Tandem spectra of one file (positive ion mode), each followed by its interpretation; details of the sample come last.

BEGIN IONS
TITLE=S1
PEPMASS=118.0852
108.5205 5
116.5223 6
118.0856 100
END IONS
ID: Best ion formula, uncertain: C5H12NO2+. This scan alone may not settle the call. tR 632 s.

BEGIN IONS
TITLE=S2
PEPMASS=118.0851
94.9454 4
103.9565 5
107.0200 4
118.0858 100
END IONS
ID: Best ion formula, uncertain: C5H12NO2+. This scan alone may not settle the call. tR 633 s.

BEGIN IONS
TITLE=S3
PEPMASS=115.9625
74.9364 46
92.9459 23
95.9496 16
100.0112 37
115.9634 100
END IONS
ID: Likely inorganic or metal-containing ion. This scan alone may not settle the call. (p = 0.77). tR 645 s.

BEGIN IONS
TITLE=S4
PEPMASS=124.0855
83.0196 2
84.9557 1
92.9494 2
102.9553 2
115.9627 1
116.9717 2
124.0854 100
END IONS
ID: Best ion formula, uncertain: C6H10N3+. tR 657 s.

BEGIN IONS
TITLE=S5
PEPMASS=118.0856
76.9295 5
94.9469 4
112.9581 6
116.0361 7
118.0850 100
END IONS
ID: Ion formula C5H12NO2+; adduct and structure open. This scan alone may not settle the call. tR 667 s.

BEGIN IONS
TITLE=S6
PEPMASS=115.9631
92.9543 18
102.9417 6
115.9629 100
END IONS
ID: Likely inorganic or metal-containing ion. This scan alone may not settle the call. (p = 0.71). tR 681 s.

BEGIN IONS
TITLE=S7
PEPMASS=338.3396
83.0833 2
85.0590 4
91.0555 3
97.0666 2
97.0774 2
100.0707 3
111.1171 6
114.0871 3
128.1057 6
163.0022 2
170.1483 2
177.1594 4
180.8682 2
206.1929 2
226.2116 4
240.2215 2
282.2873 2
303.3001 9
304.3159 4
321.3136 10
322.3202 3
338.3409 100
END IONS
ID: A weak lead: FA 22:1 amide, C22H43NO, [M+H]+. tR 683 s.

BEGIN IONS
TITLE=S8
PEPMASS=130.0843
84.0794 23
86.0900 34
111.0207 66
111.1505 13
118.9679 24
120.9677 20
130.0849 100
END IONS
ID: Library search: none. No formula scored well. Losses from the precursor: CH2O2 to 84.0794. tR 688 s.

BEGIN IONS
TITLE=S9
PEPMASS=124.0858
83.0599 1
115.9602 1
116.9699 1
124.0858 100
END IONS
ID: Ion formula C6H10N3+; adduct and structure open. This scan alone may not settle the call. tR 692 s.

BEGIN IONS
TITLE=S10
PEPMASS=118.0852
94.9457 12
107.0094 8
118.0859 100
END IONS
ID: Ion formula C5H12NO2+; adduct and structure open. This scan alone may not settle the call. tR 696 s.

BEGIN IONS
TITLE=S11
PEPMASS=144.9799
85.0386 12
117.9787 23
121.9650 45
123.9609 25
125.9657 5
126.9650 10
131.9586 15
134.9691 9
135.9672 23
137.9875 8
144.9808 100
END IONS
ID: Likely inorganic or metal-containing ion. (p = 0.80). tR 705 s.

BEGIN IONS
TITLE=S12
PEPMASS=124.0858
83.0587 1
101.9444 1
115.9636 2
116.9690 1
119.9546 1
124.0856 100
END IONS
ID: Ion formula C6H10N3+; adduct and structure open. This scan alone may not settle the call. tR 712 s.

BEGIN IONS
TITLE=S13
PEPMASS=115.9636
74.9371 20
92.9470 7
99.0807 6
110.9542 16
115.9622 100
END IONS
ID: Likely inorganic or metal-containing ion. This scan alone may not settle the call. (p = 0.78). tR 714 s.

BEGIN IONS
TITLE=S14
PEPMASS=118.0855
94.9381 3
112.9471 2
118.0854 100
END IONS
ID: Ion formula C5H12NO2+; adduct and structure open. This scan alone may not settle the call. tR 740 s.

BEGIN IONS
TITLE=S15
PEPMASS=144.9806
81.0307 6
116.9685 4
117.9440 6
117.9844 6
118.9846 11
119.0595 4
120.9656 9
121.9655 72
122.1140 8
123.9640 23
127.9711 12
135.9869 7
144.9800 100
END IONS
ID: Best ion formula, uncertain: C2H7ClO3P+. This scan alone may not settle the call. tR 742 s.

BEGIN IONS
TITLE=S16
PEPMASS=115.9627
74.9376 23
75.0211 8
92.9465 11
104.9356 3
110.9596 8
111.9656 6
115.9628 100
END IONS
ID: Likely inorganic or metal-containing ion. This scan alone may not settle the call. (p = 0.76). tR 743 s.

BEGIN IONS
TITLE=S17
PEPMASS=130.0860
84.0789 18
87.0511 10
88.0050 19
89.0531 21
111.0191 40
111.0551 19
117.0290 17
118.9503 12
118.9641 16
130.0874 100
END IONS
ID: Ion formula C6H12NO2+; adduct and structure open. tR 752 s.

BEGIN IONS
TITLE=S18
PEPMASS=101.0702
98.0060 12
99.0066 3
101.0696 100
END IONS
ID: Ion formula C4H9N2O+; adduct and structure open. This scan alone may not settle the call. tR 752 s.

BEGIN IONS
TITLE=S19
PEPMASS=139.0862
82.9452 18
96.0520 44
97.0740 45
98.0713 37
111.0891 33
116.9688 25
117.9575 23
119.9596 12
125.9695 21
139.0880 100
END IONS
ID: Best ion formula, uncertain: C7H11N2O+. This scan alone may not settle the call. tR 761 s.

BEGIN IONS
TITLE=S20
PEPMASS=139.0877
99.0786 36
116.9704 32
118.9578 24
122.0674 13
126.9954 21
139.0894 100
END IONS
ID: Best ion formula, uncertain: C7H11N2O+. This scan alone may not settle the call. tR 764 s.

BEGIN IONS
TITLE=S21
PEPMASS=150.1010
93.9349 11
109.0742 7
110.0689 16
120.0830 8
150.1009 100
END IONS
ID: Best ion formula, uncertain: C8H12N3+. This scan alone may not settle the call. tR 769 s.

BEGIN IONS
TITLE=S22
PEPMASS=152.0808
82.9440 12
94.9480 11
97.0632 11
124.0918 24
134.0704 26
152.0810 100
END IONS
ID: Best ion formula, uncertain: C7H10N3O+. This scan alone may not settle the call. tR 775 s.

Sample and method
Sample origin: Citrus sinensis
Acquired on: maXis 4G
Preparation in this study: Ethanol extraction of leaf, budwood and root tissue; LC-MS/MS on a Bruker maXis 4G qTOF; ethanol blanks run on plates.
Run details: genotype: rootstock Swingle; setting: orchard grove; material: Budwood; strain: Valencia scion; extract: ethanol; disease rating: 5
Dataset: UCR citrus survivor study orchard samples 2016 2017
